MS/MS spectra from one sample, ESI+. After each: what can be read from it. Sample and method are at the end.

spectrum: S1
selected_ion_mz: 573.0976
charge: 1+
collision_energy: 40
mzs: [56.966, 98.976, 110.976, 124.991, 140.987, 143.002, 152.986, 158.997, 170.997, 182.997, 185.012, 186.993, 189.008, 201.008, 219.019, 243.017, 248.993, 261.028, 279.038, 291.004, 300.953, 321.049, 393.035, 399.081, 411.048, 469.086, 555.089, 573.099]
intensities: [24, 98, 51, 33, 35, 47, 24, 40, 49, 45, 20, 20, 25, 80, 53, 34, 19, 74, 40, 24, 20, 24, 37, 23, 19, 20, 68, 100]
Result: Neutral losses: H2O to 555.089, C6H12O6 to 393.035, C12H20O10 to 248.993. Eluted at 2.1 min.

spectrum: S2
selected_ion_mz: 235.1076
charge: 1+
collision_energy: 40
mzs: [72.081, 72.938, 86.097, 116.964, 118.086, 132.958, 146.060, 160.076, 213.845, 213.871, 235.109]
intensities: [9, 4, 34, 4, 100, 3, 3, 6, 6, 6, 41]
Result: Ion formula probably C12H15N2O3+. A better scan would help confirm this. The spectrum may be mixed. Eluted at 2.1 min.

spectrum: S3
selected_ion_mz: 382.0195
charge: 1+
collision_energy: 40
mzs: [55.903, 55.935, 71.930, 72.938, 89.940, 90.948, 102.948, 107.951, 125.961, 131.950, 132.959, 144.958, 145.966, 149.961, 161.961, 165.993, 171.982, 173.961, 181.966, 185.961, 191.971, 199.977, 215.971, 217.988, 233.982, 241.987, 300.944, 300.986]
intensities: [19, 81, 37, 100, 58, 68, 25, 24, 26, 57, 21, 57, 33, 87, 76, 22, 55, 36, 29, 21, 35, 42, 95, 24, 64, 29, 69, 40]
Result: Reads as inorganic or metal-containing ion. (p = 0.80) The spectrum may be mixed. Eluted at 2.1 min.

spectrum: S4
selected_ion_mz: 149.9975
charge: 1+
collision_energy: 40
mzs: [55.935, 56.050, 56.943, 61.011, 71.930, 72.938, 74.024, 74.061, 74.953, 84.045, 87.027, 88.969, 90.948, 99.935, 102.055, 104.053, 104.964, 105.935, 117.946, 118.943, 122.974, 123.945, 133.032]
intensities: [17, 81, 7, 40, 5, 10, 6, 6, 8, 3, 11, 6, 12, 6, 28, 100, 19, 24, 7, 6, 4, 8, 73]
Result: Reads as inorganic or metal-containing ion. (p = 0.80) The spectrum may be mixed. Eluted at 2.1 min.

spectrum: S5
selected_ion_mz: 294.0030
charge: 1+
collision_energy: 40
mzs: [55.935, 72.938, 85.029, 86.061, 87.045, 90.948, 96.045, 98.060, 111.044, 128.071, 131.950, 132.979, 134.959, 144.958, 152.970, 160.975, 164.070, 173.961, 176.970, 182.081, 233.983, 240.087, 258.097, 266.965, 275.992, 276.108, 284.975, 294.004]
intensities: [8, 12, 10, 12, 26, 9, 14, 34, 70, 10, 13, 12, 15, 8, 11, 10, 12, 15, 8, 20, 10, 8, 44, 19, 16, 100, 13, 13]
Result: By mass alone: 111.044 C6H7O2+, 98.060 C5H8NO+, 96.045 C5H6NO+, 87.045 C4H7O2+, 86.061 C4H8NO+, 85.029 C4H5O2+. The spectrum may be mixed. Eluted at 2.1 min.

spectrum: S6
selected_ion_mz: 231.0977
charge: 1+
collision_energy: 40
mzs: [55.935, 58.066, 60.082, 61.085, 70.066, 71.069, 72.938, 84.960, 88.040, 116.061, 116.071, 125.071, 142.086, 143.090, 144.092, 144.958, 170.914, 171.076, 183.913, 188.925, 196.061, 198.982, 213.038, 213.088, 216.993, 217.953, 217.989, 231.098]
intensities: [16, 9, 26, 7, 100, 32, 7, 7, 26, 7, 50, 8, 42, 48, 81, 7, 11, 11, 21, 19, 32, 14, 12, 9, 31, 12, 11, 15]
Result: Tentatively Aspartyl-proline, NC(CC(=O)O)C(=O)N1CCCC1C(=O)O or a related isomer (C9H14N2O5, [M+H]+). The spectrum may be mixed. Eluted at 2.1 min.

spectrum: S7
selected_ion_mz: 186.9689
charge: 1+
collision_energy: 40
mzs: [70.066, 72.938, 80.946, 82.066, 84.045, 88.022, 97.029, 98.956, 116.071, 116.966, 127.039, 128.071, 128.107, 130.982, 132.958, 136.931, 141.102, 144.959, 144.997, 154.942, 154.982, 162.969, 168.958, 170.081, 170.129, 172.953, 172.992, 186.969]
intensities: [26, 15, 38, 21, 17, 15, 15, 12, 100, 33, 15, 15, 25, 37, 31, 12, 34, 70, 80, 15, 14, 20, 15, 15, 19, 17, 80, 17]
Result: Neutral losses: C2H2O to 144.959. The spectrum may be mixed. Eluted at 2.1 min.

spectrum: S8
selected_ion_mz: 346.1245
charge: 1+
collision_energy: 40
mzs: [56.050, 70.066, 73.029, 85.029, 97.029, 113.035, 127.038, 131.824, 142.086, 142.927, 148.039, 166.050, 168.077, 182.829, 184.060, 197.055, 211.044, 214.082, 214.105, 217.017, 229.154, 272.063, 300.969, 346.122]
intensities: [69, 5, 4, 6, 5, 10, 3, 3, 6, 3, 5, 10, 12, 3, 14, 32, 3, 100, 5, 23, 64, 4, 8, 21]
assignment: ["C3H6N+", "C4H8N+", null, "C4H5O2+", "C5H5O2+", "C4H5N2O2+", null, null, "C7H12NO2+", null, "C8H6NO2+", "C8H8NO3+", "C7H10N3O2+", null, "C8H10NO4+", "C8H9N2O4+", null, "C8H12N3O4+", "C5H16N3O6+", null, null, null, null, "C13H20N3O8+ (precursor)"]
Result: [M+H]+ of C13H19N3O8, probably 3-(3-amino-3-carboxypropyl)uridine, NC(CCn1c(=O)ccn(C2OC(CO)C(O)C2O)c1=O)C(=O)O. Class: Pyrimidine nucleosides. (p = 0.70). Eluted at 2.1 min.
Possible structures for C13H19N3O8 [M+H]+ (probability): 3-(3-amino-3-carboxypropyl)uridine, NC(CCn1c(=O)ccn(C2OC(CO)C(O)C2O)c1=O)C(=O)O 70% | NCCC(C(=O)O)n1c(=O)ccn(C2OC(CO)C(O)C2O)c1=O 3% | not listed 27%

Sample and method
Sample origin: Triticum aestivum
Mass spectrometer: Thermo Q Exactive HF-X Orbitrap
Material: grain
Extract: 80% methanol
Method: positive polarity, C18
Strain: Zhoumai 22
This injection: sample source: wheat grains; chromatography: Reversed phase; Thermo Hypersil GOLD C18 (100 x 2.1mm, 1.9um)
Project: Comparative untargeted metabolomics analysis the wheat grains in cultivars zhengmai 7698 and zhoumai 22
